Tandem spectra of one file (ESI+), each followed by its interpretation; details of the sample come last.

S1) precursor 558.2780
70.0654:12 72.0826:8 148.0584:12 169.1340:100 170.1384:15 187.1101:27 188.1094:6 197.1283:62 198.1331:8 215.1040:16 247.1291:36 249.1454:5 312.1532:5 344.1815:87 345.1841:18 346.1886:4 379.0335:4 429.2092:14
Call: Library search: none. Formula: undetermined. Low-mass fragments fit 169.1340 C9H17N2O+, 70.0654 C4H8N+. It comes off at 2.7 min.

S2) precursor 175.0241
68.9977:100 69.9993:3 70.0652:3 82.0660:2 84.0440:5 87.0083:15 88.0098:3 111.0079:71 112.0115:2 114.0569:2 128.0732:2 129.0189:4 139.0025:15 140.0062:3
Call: Composition C6H7O6+; not identified further. Confidence 1.00. It comes off at 0.3 min.
Ranked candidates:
Citric acid, O=C(O)CC(O)(CC(=O)O)C(=O)O as [M+H-H2O]+: 0.30
Aconitic acid, O=C(O)C=C(CC(=O)O)C(=O)O as [M+H]+: 0.11
3,4-dihydroxyhexa-2,4-dienedioic acid, O=C(O)C=C(O)C(O)=CC(=O)O as [M+H]+: 0.05
other: 0.54
Annotated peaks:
68.9977 C3HO2+
87.0083 C3H3O3+ loss of C3H4O3
111.0079 C5H3O3+ loss of CH2O2 + H2O
129.0189 C5H5O4+ loss of CH2O2

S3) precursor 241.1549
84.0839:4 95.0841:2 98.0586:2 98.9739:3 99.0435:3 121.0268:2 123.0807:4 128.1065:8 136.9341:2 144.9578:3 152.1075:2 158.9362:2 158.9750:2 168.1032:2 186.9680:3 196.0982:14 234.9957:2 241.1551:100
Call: Best ion formula, uncertain: C12H21N2O3+. It comes off at 0.4 min.

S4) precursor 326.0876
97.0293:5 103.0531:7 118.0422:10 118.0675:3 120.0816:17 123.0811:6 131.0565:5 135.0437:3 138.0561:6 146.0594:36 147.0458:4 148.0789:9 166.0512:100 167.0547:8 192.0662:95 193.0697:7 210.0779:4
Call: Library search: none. Formula: undetermined. Low-mass fragments fit 123.0811 C8H11O+, 120.0816 C8H10N+, 97.0293 C5H5O2+. Possible markers: 120.0816 (phenylalanine immonium). It comes off at 0.8 min.

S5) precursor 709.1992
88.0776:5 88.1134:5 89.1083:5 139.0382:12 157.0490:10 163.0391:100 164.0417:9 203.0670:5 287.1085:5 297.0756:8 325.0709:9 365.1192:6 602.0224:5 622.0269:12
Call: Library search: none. Ranked ion formulas (unconfirmed): C33H33N4O14+ (71% of fragment height). It comes off at 2.0 min.

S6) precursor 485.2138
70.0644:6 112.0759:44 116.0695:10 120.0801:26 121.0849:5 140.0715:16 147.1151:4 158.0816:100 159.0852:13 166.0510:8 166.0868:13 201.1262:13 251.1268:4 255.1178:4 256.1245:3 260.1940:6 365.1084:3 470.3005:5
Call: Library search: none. Formula: undetermined. Low-mass fragments fit 158.0816 C7H12NO3+, 140.0715 C7H10NO2+, 112.0759 C6H10NO+. It comes off at 0.6 min.

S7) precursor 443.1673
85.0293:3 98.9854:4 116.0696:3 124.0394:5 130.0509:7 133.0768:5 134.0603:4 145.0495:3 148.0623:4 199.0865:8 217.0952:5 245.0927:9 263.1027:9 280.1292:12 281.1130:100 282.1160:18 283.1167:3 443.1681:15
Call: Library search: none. Formula: undetermined. Low-mass fragments fit 130.0509 C5H8NO3+, 124.0394 C6H6NO2+. It comes off at 0.4 min.

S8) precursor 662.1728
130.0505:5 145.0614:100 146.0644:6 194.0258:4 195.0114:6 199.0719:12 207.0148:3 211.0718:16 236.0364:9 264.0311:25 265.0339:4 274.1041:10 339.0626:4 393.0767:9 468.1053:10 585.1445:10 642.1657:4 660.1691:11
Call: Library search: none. Formula: undetermined. Low-mass fragments fit 145.0614 C5H9N2O3+, 130.0505 C5H8NO3+. It comes off at 1.0 min.

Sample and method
Study organism: Homo sapiens
Instrument: maXis
Study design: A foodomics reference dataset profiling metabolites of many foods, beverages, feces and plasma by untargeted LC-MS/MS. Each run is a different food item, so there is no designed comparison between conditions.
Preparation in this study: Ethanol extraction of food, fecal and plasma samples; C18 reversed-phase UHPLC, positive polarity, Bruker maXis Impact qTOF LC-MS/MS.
This injection: material: walnut.peach; method: C18 RP-UHPLC, positive polarity, Bruker maXis Impact; extract: ethanol
Project: CIAO C18-LC-MS/MS Positive Polarity
